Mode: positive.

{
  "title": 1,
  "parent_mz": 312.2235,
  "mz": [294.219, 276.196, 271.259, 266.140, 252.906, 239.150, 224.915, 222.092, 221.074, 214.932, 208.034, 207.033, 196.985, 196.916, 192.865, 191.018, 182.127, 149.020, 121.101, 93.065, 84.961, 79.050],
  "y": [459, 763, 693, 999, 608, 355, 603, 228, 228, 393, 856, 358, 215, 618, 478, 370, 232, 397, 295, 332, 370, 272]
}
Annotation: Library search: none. No confident formula. RT = 1674 s

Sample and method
Source given for the study: vinegar
Instrument: Agilent 5977B,  TripleTOF5600
Run details: material: commercial vinegar
Data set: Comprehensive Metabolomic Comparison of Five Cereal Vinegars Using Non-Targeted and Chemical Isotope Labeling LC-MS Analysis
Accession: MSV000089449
